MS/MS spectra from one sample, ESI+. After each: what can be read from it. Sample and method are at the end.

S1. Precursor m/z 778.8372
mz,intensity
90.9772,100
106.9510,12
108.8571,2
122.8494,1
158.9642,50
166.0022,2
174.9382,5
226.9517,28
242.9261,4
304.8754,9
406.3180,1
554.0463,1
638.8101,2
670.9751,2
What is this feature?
Likely salt cluster ion: C10H15O21Na10K2+. It comes off at 0.9 min. Energy setting: 55.

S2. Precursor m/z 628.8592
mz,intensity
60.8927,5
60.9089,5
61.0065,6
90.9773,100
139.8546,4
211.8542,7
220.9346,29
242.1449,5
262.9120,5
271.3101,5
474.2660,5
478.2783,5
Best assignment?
Likely inorganic or metal-containing ion. It comes off at 0.9 min. Energy setting: 55.

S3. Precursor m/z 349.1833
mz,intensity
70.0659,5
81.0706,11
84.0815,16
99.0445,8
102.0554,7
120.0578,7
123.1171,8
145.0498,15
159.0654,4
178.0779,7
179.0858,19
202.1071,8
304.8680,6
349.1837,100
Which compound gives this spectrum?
Low-mass fragments fit 123.1171 C9H15+, 102.0554 C4H8NO2+, 99.0445 C5H7O2+, 84.0815 C5H10N+, 81.0706 C6H9+, 70.0659 C4H8N+. Commonly read as 84.0815 (lysine or pipecolate immonium), 70.0659 (proline immonium), though other structures fit. It comes off at 1.0 min. Energy setting: 55.

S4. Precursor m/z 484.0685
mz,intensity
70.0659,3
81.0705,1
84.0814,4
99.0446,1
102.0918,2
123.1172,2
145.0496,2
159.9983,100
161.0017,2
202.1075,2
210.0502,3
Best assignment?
Not annotated. It comes off at 1.1 min. Energy setting: 55.

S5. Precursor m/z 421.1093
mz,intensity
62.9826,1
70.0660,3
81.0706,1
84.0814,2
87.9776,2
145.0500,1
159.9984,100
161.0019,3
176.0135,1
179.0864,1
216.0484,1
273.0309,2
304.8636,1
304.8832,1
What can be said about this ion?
Candidate ion formulas, none certain: C16H25N2O7S2+, score 0.10. It comes off at 1.1 min. Energy setting: 55.

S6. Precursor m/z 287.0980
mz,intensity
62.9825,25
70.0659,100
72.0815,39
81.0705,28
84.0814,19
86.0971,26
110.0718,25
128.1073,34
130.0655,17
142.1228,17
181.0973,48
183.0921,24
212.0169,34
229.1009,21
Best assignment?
Low-mass fragments fit 130.0655 C9H8N+, 110.0718 C5H8N3+, 86.0971 C5H12N+, 84.0814 C5H10N+, 81.0705 C6H9+, 72.0815 C4H10N+, 70.0659 C4H8N+. Commonly read as 130.0655 (indole methylene), 110.0718 (histidine immonium), 86.0971 (leucine or isoleucine immonium), though other structures fit. It comes off at 1.1 min. Energy setting: 55.

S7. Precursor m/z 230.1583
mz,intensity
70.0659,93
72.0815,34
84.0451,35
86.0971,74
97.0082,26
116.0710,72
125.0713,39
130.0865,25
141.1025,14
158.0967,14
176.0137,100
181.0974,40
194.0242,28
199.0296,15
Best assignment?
The ion is C11H21N2O3+. Likely class: Carboxylic acids and derivatives. The selected precursor is its M+1 isotope peak. The spectrum may be mixed. It comes off at 1.2 min. Energy setting: 55.

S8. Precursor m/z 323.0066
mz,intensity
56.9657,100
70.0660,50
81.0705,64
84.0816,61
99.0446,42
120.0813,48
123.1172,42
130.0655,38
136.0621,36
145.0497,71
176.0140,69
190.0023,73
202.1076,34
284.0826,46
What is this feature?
Low-mass fragments fit 120.0813 C8H10N+, 99.0446 C5H7O2+, 84.0816 C5H10N+, 81.0705 C6H9+, 70.0660 C4H8N+. Commonly read as 120.0813 (phenylalanine immonium), 84.0816 (lysine or pipecolate immonium), 70.0660 (proline immonium), though other structures fit. It comes off at 1.3 min. Energy setting: 55.

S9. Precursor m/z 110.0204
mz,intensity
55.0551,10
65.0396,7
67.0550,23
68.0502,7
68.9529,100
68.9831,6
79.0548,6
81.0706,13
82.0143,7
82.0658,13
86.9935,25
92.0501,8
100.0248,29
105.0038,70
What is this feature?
Unknown. The spectrum may be mixed. It comes off at 1.5 min. Energy setting: 55.

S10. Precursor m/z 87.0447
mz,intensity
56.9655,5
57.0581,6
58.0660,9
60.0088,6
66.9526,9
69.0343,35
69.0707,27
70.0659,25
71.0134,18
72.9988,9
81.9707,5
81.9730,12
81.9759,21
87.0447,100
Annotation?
Neutral losses: H2O to 69.0343. Low-mass fragments fit 71.0134 C3H3O2+, 69.0343 C4H5O+. It comes off at 1.6 min. Energy setting: 55.

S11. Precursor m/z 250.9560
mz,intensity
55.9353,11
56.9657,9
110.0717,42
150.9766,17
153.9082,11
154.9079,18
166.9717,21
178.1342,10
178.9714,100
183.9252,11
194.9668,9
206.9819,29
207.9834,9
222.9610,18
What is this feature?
Likely inorganic or metal-containing ion. It comes off at 1.8 min. Energy setting: 55.

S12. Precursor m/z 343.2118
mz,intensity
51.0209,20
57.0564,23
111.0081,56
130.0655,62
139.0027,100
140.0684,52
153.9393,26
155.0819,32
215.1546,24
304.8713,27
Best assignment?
Low-mass fragments fit 155.0819 C7H11N2O2+, 130.0655 C9H8N+, 111.0081 C5H3O3+. Commonly read as 130.0655 (indole methylene), though other structures fit. It comes off at 2.0 min. Energy setting: 55.

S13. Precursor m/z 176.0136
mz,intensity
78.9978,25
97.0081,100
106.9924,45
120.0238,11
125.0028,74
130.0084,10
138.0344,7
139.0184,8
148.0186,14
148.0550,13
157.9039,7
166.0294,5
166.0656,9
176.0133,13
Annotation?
Neutral losses: CO to 148.0186, CH2O2 to 130.0084. It comes off at 2.1 min. Energy setting: 55.

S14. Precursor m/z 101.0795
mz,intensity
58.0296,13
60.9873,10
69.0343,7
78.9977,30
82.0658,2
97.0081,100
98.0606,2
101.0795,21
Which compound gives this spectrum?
Unknown. It comes off at 2.2 min. Energy setting: 55.

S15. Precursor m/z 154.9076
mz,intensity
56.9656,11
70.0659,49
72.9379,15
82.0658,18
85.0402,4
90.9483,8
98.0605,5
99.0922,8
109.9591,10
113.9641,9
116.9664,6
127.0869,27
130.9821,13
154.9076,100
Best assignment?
No annotation. The spectrum may be mixed. It comes off at 2.2 min. Energy setting: 55.

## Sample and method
Organism: Bacteroides fragilis
MS platform: Thermo Q-Exactive HF
Treatment: 13C-labelled inulin tracer
Time: 24 h
Method: Fmoc-derivatization-LC-HRMS
Material: microbial cells
Strain: ATCC 25285
Project: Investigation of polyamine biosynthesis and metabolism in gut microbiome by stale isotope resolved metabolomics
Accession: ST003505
